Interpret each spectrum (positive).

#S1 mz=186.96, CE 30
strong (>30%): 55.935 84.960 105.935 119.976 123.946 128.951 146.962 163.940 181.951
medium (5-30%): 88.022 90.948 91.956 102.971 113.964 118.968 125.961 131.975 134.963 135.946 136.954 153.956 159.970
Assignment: Reads as inorganic or metal-containing ion. Confidence 0.80. It comes off at 425 s.

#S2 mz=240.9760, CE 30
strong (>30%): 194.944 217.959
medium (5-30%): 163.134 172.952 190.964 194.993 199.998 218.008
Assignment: Reads as inorganic or metal-containing ion. Confidence 0.65. It comes off at 424 s.

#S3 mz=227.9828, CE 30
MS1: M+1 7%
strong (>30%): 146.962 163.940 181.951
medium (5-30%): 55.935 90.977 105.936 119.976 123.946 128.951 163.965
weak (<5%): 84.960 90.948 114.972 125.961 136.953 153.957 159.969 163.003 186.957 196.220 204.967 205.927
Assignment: Reads as inorganic or metal-containing ion. Confidence 0.80. It comes off at 419 s.

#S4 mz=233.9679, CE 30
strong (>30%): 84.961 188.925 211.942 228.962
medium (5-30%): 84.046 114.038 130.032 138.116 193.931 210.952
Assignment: Reads as inorganic or metal-containing ion. Confidence 0.80. It comes off at 421 s.

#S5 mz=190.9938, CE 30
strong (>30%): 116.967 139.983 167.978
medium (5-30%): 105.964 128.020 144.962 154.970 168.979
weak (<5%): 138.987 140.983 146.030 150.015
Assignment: Reads as inorganic or metal-containing ion. Confidence 0.80. It comes off at 421 s.

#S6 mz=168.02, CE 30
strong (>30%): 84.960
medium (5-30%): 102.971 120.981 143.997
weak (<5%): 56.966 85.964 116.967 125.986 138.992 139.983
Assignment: Reads as inorganic or metal-containing ion. Confidence 0.80. It comes off at 424 s.

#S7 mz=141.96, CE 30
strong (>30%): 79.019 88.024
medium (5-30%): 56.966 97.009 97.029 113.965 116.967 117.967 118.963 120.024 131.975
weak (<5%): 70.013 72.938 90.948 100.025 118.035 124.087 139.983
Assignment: Formula: undetermined. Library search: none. The spectrum may be mixed. It comes off at 418 s.

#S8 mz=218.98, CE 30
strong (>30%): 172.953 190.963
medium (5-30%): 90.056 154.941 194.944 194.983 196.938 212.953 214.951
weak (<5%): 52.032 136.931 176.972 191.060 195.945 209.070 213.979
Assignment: Reads as inorganic or metal-containing ion. Confidence 0.80. It comes off at 413 s.

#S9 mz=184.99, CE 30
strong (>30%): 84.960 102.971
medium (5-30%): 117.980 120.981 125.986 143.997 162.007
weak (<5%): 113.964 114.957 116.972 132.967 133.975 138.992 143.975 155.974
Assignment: Reads as inorganic or metal-containing ion. Confidence 0.80. It comes off at 425 s.

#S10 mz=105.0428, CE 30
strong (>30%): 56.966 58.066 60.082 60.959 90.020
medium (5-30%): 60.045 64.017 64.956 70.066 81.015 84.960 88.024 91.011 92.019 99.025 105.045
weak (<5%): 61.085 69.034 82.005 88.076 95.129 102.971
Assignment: Fragments with one fitting formula: 60.045 C2H6NO+. Formula: undetermined. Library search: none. The spectrum may be mixed. It comes off at 419 s.

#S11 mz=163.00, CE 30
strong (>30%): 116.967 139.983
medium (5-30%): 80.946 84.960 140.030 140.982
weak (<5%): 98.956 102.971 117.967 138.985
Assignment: Reads as inorganic or metal-containing ion. Confidence 0.80. It comes off at 415 s.

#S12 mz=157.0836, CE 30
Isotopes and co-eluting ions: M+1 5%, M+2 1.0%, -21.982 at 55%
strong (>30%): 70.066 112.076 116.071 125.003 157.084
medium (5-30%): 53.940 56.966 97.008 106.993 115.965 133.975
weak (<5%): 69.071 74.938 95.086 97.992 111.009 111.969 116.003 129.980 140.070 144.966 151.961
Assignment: Fragments with one fitting formula: 116.071 C5H10NO2+. Formula: undetermined. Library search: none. It comes off at 414 s.

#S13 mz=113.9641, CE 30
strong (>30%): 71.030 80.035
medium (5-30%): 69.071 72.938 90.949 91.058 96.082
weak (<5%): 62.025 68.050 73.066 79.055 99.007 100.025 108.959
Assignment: Formula: undetermined. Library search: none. The spectrum may be mixed. It comes off at 424 s.

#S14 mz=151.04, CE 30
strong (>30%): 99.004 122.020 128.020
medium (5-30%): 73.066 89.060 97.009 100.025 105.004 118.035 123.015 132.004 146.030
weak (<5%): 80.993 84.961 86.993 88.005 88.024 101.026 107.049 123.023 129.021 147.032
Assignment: Fragments with one fitting formula: 89.060 C4H9O2+, 73.066 C4H9O+. Formula: undetermined. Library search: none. It comes off at 416 s.

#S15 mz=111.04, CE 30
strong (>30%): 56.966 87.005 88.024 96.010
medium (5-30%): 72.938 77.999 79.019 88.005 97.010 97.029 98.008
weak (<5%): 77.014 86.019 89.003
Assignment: Formula: undetermined. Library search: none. The spectrum may be mixed. It comes off at 414 s.

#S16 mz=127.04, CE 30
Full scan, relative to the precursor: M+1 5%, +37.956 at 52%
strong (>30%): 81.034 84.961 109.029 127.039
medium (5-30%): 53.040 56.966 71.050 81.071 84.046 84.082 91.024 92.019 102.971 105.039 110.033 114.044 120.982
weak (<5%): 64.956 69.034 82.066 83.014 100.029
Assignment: Fragments with one fitting formula: 81.034 C5H5O+, 71.050 C4H7O+, 53.040 C4H5+. Formula: undetermined. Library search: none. It comes off at 420 s.

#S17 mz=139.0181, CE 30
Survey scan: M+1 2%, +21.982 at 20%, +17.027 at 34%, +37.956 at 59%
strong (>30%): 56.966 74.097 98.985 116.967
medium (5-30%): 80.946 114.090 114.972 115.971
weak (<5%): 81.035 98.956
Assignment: Likely calcium adduct ion: CaC4H7N2O+. Confidence 0.55. It comes off at 420 s.

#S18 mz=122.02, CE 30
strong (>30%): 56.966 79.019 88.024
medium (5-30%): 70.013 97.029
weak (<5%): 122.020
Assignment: Formula: undetermined. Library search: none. The spectrum may be mixed. It comes off at 417 s.

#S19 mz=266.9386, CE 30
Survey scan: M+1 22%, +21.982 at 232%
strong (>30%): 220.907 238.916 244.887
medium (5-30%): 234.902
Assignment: Reads as inorganic or metal-containing ion. Confidence 0.65. It comes off at 414 s.

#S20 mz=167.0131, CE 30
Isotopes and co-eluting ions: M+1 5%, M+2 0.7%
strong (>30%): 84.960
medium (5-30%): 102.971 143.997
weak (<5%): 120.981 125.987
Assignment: Reads as inorganic or metal-containing ion. Confidence 0.80. It comes off at 423 s.

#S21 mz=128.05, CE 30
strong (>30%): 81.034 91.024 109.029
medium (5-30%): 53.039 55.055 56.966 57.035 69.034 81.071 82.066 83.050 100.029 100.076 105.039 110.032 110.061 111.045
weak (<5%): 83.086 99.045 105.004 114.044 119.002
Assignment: Fragments with one fitting formula: 111.045 C6H7O2+. Formula: undetermined. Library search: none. It comes off at 416 s.

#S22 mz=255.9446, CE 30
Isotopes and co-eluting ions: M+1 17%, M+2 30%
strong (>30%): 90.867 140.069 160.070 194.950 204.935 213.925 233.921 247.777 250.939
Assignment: Reads as inorganic or metal-containing ion. Confidence 0.65. It comes off at 415 s.

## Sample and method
Organism or sample type: Zea mays
Acquired on: Thermo Q Exactive Orbitrap
Method: positive mode
Material: Maize kernel
Time: 16 days after pollination
Treatment: control temperature (normal day / normal night)
Sample: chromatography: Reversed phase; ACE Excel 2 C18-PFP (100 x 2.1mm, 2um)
Study: 2014 Biotron Experiment Metabolites
